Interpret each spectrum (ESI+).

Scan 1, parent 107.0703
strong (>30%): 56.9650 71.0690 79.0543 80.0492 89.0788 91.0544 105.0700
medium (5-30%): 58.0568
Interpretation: Tentative composition C4H11O3+. This ion alone may not settle the call. Much of the strong signal is not assigned to this ion. Retention time: 10.5 min.

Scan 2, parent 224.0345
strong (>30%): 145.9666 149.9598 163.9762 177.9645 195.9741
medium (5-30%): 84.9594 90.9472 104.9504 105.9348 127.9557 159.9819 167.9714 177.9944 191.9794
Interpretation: Likely inorganic or metal-containing ion. Retention time: 9.7 min.

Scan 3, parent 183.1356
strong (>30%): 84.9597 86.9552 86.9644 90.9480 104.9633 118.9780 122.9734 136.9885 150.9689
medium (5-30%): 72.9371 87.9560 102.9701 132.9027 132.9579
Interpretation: Formula: undetermined. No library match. Retention time: 11.1 min.

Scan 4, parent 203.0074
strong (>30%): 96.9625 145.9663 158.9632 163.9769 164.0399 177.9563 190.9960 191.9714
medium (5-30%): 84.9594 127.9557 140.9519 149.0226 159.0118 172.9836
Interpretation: Likely inorganic or metal-containing ion. Retention time: 11.1 min.

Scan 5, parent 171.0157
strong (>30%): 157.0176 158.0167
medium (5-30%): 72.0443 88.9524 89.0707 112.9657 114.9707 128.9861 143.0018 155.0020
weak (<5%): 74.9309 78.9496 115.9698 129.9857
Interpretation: Formula: undetermined. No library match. Retention time: 9.3 min.

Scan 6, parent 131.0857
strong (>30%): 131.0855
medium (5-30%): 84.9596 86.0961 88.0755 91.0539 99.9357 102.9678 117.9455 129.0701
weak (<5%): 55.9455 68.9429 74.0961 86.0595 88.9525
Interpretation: Formula: undetermined. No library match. Retention time: 8.0 min.

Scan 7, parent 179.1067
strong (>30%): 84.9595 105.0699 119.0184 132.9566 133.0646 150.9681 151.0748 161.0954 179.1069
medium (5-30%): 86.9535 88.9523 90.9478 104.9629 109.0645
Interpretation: Likely formula C11H14O2 ([M+H]+, ion C11H15O2+). Retention time: 8.9 min.

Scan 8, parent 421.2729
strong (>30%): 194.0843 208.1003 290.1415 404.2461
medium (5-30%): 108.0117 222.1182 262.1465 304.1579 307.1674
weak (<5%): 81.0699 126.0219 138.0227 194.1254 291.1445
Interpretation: Losses from the precursor: NH3 to 404.2461. Formula candidates: C20H41N2O5S+ (86% of fragment height); C22H38N4O2P+ (84% of fragment height). Under C20H41N2O5S+: fragments: 404.2461 C20H38NO5S+, 307.1674 C13H27N2O4S+, 304.1579 C14H26NO4S+, 290.1415 C13H24NO4S+, 262.1465 C12H24NO3S+, 208.1003 C8H18NO3S+, 194.0843 C7H16NO3S+, 138.0227 C3H8NO3S+, 108.0117 C2H6NO2S+. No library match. Retention time: 11.1 min.

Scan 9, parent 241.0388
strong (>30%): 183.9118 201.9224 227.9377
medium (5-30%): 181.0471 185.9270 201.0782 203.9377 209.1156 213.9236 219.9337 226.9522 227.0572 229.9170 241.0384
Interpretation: Likely inorganic or metal-containing ion. Retention time: 9.1 min.

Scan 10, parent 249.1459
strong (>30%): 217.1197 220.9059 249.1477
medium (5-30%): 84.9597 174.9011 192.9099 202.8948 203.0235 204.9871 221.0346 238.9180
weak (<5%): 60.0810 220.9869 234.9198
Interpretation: Losses from the precursor: CH4O to 217.1197. Formula: undetermined. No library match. Retention time: 11.9 min.

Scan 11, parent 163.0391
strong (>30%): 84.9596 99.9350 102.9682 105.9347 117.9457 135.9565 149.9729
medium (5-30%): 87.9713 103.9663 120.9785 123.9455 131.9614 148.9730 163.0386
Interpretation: Likely inorganic or metal-containing ion. Retention time: 10.1 min.

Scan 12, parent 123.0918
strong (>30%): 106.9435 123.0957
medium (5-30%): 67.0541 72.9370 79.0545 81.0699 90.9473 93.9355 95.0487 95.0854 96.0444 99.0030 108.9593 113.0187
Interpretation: Tentative composition C7H11N2+. This ion alone may not settle the call. Retention time: 7.9 min.

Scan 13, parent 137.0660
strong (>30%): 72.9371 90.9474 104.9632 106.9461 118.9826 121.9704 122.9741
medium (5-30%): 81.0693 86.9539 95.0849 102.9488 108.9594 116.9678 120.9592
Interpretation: Likely inorganic or metal-containing ion. Retention time: 12.7 min.

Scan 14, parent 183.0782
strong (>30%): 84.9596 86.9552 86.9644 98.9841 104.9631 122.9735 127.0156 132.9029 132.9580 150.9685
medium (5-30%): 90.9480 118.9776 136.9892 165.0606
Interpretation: Losses from the precursor: C4H8 to 127.0156. Formula: undetermined. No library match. Retention time: 8.8 min.

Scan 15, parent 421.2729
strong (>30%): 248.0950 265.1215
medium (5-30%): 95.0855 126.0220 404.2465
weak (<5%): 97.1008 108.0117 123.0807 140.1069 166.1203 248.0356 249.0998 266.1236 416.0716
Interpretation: Formula candidates: C20H41N2O5S+ (75% of fragment height); C22H38N4O2P+ (77% of fragment height). Top candidate: [M+H]+ of C20H40N2O5S. Under C20H41N2O5S+: assigned ions: 404.2465 C20H38NO5S+, 265.1215 C10H21N2O4S+, 248.0950 C10H18NO4S+, 126.0220 C2H8NO3S+, 123.0807 C8H11O+, 97.1008 C7H13+, 95.0855 C7H11+. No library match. Retention time: 11.7 min.

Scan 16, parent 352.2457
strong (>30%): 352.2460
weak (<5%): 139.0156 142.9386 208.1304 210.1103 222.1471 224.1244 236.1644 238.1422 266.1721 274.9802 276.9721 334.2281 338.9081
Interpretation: Tentative composition C18H35NNaO4+. Retention time: 12.4 min.

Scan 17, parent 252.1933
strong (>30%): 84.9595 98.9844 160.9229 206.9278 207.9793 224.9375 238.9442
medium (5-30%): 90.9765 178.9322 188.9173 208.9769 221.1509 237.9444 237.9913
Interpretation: Losses from the precursor: CH5N to 221.1509. Formula: undetermined. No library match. Retention time: 11.9 min.

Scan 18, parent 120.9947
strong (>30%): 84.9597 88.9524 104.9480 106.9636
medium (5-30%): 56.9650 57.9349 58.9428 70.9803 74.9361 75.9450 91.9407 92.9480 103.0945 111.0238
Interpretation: Likely inorganic or metal-containing ion. Retention time: 9.4 min.

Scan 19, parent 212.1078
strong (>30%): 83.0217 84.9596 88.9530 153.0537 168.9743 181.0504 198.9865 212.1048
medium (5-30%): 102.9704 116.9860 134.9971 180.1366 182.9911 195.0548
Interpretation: Formula: undetermined. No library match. Retention time: 10.5 min.

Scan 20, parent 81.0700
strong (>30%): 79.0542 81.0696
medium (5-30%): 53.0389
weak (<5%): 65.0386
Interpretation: Composition C6H9+; not identified further. Possibly formed in the source. Retention time: 8.8 min.

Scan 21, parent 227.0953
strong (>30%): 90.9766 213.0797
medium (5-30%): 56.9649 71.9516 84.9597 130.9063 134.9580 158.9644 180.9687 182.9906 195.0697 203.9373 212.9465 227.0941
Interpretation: Losses from the precursor: CH4O to 195.0697. Formula: undetermined. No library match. Retention time: 12.6 min.

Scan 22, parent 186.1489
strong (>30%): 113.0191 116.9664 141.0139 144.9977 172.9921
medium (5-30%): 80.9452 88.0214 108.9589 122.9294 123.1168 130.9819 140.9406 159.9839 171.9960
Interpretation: Tentative composition C10H20NO2+. Much of the strong signal is not assigned to this ion. Retention time: 8.0 min.

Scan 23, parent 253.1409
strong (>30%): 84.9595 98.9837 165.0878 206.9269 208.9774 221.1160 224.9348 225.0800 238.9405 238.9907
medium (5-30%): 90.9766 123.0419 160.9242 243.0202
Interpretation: Formula: undetermined. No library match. Retention time: 9.1 min.

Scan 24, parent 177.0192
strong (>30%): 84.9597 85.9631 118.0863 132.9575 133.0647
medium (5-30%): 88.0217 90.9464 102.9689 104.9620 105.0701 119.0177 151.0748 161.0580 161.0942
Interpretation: Formula: undetermined. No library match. Retention time: 8.1 min.

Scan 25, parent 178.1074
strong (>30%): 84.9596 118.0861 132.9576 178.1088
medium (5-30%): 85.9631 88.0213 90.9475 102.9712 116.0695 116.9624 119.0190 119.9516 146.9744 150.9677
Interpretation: Tentative composition C7H16NO4+. Much of the strong signal is not assigned to this ion. Retention time: 12.0 min.

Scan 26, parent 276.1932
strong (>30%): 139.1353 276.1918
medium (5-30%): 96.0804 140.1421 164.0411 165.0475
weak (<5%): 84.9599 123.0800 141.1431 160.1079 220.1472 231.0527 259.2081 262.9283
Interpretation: Composition C15H27NNaO2+; not identified further. This ion alone may not settle the call. Retention time: 12.7 min.

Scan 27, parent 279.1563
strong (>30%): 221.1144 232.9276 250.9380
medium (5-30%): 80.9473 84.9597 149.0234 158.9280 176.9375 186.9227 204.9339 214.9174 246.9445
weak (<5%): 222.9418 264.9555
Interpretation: Likely inorganic or metal-containing ion. Retention time: 9.5 min.

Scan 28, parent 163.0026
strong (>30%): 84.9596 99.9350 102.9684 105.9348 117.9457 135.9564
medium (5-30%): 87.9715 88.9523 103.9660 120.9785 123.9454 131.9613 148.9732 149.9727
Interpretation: Likely inorganic or metal-containing ion. Retention time: 9.5 min.

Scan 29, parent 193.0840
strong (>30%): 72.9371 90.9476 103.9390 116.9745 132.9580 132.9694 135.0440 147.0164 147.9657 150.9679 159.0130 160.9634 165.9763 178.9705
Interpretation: Likely inorganic or metal-containing ion. Retention time: 8.0 min.

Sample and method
Species: Mus musculus
Instrument: Q Exactive HF
Material: pancreatic islets
Dataset: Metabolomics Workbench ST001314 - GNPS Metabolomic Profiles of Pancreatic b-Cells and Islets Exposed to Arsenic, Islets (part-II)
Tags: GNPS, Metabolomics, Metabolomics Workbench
